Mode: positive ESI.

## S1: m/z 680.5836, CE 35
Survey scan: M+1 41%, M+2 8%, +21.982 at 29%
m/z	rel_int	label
87.0440	22	C4H7O2+
89.0597	78
133.0861	54
177.1125	21
261.2218	45	C18H29O+
335.2590	65	C21H35O3+
339.2903	88	C21H39O3+
383.1430	21
495.2679	44
551.3303	21
599.5043	100	C39H67O4+ (loss of C2H11NO2)
607.3914	24
617.5132	62	C39H69O5+ (loss of C2H9NO)
663.4544	32
Interpretation: Ion C41H78NO6+, likely [M+NH4]+ of C41H74O6; structure open. Confidence 0.79. Observed at 336 s.

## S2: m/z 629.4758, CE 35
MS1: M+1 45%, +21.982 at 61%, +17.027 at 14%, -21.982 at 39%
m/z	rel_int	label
85.1011	2	C6H13+
89.0596	12
103.0391	2	C4H7O3+
117.0909	2	C6H13O2+
133.0858	7
177.1119	2
219.1215	2
225.0427	2
317.2094	7	C18H30NaO3+
358.0675	3
373.2359	4	C21H34NaO4+
415.2552	2
416.2593	3
629.4761	100	precursor
Interpretation: Best ion formula, uncertain: C37H66NaO6+. Observed at 337 s.

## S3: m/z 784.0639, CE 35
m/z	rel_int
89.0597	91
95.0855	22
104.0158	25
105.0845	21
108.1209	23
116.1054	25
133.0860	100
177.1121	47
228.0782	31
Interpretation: Fragments with one fitting formula: 95.0855 C7H11+, 89.0597 C4H9O2+. Possible markers: 89.0597 (polyethylene glycol unit). Observed at 330 s.

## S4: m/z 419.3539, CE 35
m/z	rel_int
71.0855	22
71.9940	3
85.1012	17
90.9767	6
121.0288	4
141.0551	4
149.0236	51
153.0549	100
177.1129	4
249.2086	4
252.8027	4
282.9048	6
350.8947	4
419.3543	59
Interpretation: Fragments with one fitting formula: 153.0549 C8H9O3+, 85.1012 C6H13+, 71.0855 C5H11+. The spectrum may be mixed. Observed at 344 s.

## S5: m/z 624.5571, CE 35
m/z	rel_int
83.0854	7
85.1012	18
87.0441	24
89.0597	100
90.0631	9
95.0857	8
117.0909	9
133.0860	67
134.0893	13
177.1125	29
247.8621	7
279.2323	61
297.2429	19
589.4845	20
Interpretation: Fragments with one fitting formula: 117.0909 C6H13O2+, 95.0857 C7H11+, 89.0597 C4H9O2+, 87.0441 C4H7O2+, 85.1012 C6H13+, 83.0854 C6H11+. Possible markers: 89.0597 (polyethylene glycol unit). The spectrum may be mixed. Observed at 345 s.

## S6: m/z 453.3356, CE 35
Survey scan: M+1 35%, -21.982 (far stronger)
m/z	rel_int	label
89.0598	5
103.0391	1
108.9197	1
133.0863	3
187.0370	100	C9H8NaO3+
205.2434	1
225.7584	1
239.1488	1
240.1533	1
248.2330	1
260.1001	1
266.8938	1
351.4248	1
453.3354	66	precursor
Interpretation: Ion C28H46NaO3+, likely [M+Na]+ of C28H46O3; structure open. This ion alone may not settle the call. Confidence 0.71. Observed at 336 s.

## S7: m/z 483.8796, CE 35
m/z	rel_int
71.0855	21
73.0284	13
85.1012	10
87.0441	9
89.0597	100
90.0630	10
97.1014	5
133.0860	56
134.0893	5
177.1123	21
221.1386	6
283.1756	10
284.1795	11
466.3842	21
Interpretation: Fragments with one fitting formula: 97.1014 C7H13+, 89.0597 C4H9O2+, 87.0441 C4H7O2+, 85.1012 C6H13+, 73.0284 C3H5O2+, 71.0855 C5H11+. Possible markers: 89.0597 (polyethylene glycol unit). The spectrum may be mixed. Observed at 333 s.

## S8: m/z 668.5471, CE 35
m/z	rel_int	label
81.0699	28	C6H9+
87.0441	22	C4H7O2+
89.0597	100
95.0855	37	C7H11+
97.1012	21	C7H13+
109.1012	24	C8H13+
133.0860	71
177.1123	24
261.2217	28	C18H29O+
335.2587	30	C21H35O3+
339.2903	82	C21H39O3+
493.3904	51	C30H53O5+ (loss of C9H21NO2)
533.4212	73
599.5042	33
Interpretation: Best ion formula, uncertain: C39H74NO7+. The spectrum may be mixed. Observed at 330 s.

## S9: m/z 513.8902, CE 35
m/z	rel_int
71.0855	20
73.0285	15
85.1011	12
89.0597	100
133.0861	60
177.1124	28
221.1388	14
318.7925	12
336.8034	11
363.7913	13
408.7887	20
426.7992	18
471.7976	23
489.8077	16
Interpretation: Fragments with one fitting formula: 89.0597 C4H9O2+, 85.1011 C6H13+, 73.0285 C3H5O2+, 71.0855 C5H11+. Possible markers: 89.0597 (polyethylene glycol unit). The spectrum may be mixed. Observed at 340 s.

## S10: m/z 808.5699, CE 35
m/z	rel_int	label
109.1013	4
125.0001	6	C2H6O4P+
184.0737	100	C5H15NO4P+
222.0892	4
277.2169	4	C18H29O2+
322.0580	3
339.3976	3
341.1250	3
342.3927	3
495.3713	3
650.4425	5
755.5820	4
763.8620	3
805.0048	3
Interpretation: Tentatively CCCCCCCCCCCCCCCC(=O)OCC(COP(=O)([O-])OCC[N+](C)(C)C)OC(=O)CCCCCCCC1OOC(CCCCCCCC)O1 or a related isomer (C42H82NO11P, [M+H]+). Likely class: Glycerophospholipids. Confidence 0.57. The spectrum may be mixed. Observed at 344 s.
Candidates for C42H82NO11P [M+H]+, with the chance of each: CCCCCCCCCCCCCCCC(=O)OCC(COP(=O)([O-])OCC[N+](C)(C)C)OC(=O)CCCCCCCC1OOC(CCCCCCCC)O1 0.57; something else 0.43

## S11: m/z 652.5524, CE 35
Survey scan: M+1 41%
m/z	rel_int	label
81.0698	12	C6H9+
89.0596	16
93.0698	8	C7H9+
95.0854	15	C7H11+
133.0860	11
261.2214	14	C18H29O+
277.2164	19	C18H29O2+
313.2741	15	C19H37O3+
335.2586	21	C21H35O3+
339.2902	35	C21H39O3+
351.2540	32	C21H35O4+
589.4835	100	C37H65O5+ (loss of C2H9NO)
599.5043	28	C39H67O4+ (loss of 2 H2O + NH3)
617.5149	21	C39H69O5+ (loss of H2O + NH3)
Interpretation: Ion C39H74NO6+, likely [M+NH4]+ of C39H70O6; structure open. Likely class: Glycerolipids. Confidence 0.97. Observed at 333 s.

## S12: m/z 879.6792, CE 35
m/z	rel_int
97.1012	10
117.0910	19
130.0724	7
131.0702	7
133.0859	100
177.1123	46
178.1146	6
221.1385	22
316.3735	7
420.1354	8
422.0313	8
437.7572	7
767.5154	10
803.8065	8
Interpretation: Fragments with one fitting formula: 131.0702 C6H11O3+, 117.0910 C6H13O2+, 97.1012 C7H13+. Observed at 330 s.

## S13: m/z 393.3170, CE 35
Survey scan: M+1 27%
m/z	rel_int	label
69.0699	14	C5H9+
83.0856	4	C6H11+
109.1013	3	C8H13+
171.1171	2	C13H15+
183.1171	3	C14H15+
197.1325	2	C15H17+ (loss of C13H24O)
209.1328	2	C16H17+ (loss of C12H24O)
211.1485	2	C16H19+ (loss of C12H22O)
224.1564	3
253.1593	11	C18H21O+ (loss of C10H20)
267.1749	4	C19H23O+ (loss of C9H18)
268.1827	46	C19H24O+•
269.1905	3	C19H25O+ (loss of C9H16)
393.3168	100	precursor
Interpretation: Tentatively Ergosta-4,6,8(14),22-tetraen-3-one, CC(C)C(C)C=CC(C)C1CCC2=C3C=CC4=CC(=O)CCC4(C)C3CCC21C (C28H40O, [M+H]+). Confidence 0.67. Observed at 341 s.
Candidates for C28H40O [M+H]+, with the chance of each: Ergosta-4,6,8(14),22-tetraen-3-one, CC(C)C(C)C=CC(C)C1CCC2=C3C=CC4=CC(=O)CCC4(C)C3CCC21C 0.67; something else 0.33

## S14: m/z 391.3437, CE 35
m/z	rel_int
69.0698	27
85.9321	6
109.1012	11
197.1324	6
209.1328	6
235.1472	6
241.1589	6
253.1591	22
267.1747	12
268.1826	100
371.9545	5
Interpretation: Fragments with one fitting formula: 109.1012 C8H13+, 69.0698 C5H9+. Observed at 338 s.

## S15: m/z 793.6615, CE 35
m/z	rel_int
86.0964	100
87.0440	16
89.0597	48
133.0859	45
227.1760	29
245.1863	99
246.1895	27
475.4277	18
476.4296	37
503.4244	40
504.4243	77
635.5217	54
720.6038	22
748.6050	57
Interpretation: Mass differences fit C2H7N to 748.6050. Fragments with one fitting formula: 89.0597 C4H9O2+, 87.0440 C4H7O2+, 86.0964 C5H12N+. Possible markers: 89.0597 (polyethylene glycol unit), 86.0964 (leucine or isoleucine immonium). Observed at 332 s.

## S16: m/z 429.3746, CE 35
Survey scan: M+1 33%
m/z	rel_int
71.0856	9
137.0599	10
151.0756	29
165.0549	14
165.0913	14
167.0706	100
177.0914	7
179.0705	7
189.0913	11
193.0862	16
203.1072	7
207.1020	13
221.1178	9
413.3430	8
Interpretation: Ion formula C29H49O2+; adduct and structure open. A better scan would help confirm this. Much of the strong signal is not assigned to this ion. Observed at 331 s.

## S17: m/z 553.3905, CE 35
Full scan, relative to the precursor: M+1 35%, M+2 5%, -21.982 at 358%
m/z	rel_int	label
74.9371	1
89.0598	2
118.0858	1
133.0856	1
221.7698	1
263.1982	3	C15H28NaO2+
281.3120	1
313.1812	74	C15H30NaO3S+
331.8670	1
371.7341	1
553.3907	100	precursor
Interpretation: [M+Na]+ of C30H58O5S; probably CCCCCCCCCCCCOC(=O)CCSCCC(=O)OCCCCCCC(O)CCCCC or a near isomer. This ion alone may not settle the call. Confidence 0.71. Observed at 342 s.

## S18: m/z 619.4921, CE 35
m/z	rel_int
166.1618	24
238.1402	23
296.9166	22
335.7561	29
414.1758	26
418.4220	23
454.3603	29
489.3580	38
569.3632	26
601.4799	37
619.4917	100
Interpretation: Best ion formula, uncertain: C36H68NaO6+. Observed at 330 s.

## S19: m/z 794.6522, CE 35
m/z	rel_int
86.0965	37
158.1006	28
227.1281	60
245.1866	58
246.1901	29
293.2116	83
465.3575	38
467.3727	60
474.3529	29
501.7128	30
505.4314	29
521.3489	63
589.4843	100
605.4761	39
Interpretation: Fragments with one fitting formula: 86.0965 C5H12N+. Possible markers: 86.0965 (leucine or isoleucine immonium). Observed at 332 s.

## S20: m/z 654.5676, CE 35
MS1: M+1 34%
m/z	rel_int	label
87.0439	14	C4H7O2+
89.0598	46
95.0855	14	C7H11+
109.1012	15	C8H13+
133.0863	19
177.1126	17
261.2217	47	C18H29O+
313.2743	72	C19H37O3+
335.2588	52	C21H35O3+
559.0613	13
573.4885	100	C37H65O4+ (loss of C2H11NO2)
590.4889	17	C37H66O5+•
591.4911	77
601.5077	13
Interpretation: Ion C39H76NO6+, likely [M+NH4]+ of C39H72O6; structure open. Confidence 0.79. Observed at 333 s.

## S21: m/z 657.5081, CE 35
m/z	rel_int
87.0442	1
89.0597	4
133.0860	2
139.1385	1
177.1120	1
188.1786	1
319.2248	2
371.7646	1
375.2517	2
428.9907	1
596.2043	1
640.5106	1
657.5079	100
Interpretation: Fragments with one fitting formula: 89.0597 C4H9O2+, 87.0442 C4H7O2+. Possible markers: 89.0597 (polyethylene glycol unit). Observed at 336 s.

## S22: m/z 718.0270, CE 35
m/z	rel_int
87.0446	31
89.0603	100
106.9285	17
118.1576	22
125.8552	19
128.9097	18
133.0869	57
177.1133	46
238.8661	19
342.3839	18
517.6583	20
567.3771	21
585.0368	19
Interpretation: Fragments with one fitting formula: 89.0603 C4H9O2+, 87.0446 C4H7O2+. Possible markers: 89.0603 (polyethylene glycol unit). The spectrum may be mixed. Observed at 331 s.

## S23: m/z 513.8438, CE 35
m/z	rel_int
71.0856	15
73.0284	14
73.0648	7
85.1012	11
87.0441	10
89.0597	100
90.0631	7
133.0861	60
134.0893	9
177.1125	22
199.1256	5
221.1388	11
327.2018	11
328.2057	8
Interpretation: Fragments with one fitting formula: 89.0597 C4H9O2+, 87.0441 C4H7O2+, 85.1012 C6H13+, 73.0648 C4H9O+, 73.0284 C3H5O2+, 71.0856 C5H11+. Possible markers: 89.0597 (polyethylene glycol unit). The spectrum may be mixed. Observed at 338 s.

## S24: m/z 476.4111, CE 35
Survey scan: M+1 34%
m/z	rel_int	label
89.0598	4
137.0599	3
151.0756	11	C9H11O2+
165.0549	6	C9H9O3+
165.0912	4	C10H13O2+
167.0705	45	C9H11O3+
179.0707	3
189.0913	3
193.0863	7	C11H13O3+
203.1071	4
207.1019	9	C12H15O3+
221.1176	4
413.3427	4	C28H45O2+ (loss of C2H9NO)
431.3531	100	C28H47O3+ (loss of C2H7N)
Interpretation: Best ion formula, uncertain: C30H54NO3+. The call may need more than this one scan. Confidence 0.73. Observed at 334 s.

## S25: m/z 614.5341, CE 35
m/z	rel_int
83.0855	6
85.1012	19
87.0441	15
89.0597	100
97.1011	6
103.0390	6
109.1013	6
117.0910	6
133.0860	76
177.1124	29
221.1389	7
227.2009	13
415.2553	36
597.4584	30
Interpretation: Fragments with one fitting formula: 117.0910 C6H13O2+, 109.1013 C8H13+, 103.0390 C4H7O3+, 97.1011 C7H13+, 89.0597 C4H9O2+, 87.0441 C4H7O2+, 85.1012 C6H13+, 83.0855 C6H11+. Possible markers: 89.0597 (polyethylene glycol unit). The spectrum may be mixed. Observed at 329 s.

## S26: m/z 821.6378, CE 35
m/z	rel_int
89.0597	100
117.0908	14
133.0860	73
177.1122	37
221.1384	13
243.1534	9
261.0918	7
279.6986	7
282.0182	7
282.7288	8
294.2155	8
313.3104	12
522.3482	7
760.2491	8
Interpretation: Fragments with one fitting formula: 117.0908 C6H13O2+, 89.0597 C4H9O2+. Possible markers: 89.0597 (polyethylene glycol unit). Observed at 338 s.

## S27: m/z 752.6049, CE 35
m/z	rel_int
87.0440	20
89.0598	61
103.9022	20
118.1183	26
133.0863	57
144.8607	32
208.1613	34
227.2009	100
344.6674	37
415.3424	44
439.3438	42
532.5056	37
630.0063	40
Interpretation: Fragments with one fitting formula: 89.0598 C4H9O2+, 87.0440 C4H7O2+. Possible markers: 89.0598 (polyethylene glycol unit). The spectrum may be mixed. Observed at 335 s.

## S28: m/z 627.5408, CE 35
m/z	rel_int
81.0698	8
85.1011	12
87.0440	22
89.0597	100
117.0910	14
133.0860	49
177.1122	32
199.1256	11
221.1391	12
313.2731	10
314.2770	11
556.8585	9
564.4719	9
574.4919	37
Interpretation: Best ion formula, uncertain: C37H72NO6+. The spectrum may be mixed. Observed at 331 s.

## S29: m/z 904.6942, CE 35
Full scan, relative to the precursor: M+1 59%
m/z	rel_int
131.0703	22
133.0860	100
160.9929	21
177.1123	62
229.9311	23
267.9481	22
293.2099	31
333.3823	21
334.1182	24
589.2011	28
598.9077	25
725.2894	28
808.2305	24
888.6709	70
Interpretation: Fragments with one fitting formula: 131.0703 C6H11O3+. Observed at 337 s.

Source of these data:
MS platform: Obitrap ID-X Tribrid
Run type: pooled QC
Method: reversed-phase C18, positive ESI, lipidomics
Sample: material: Bone
Title: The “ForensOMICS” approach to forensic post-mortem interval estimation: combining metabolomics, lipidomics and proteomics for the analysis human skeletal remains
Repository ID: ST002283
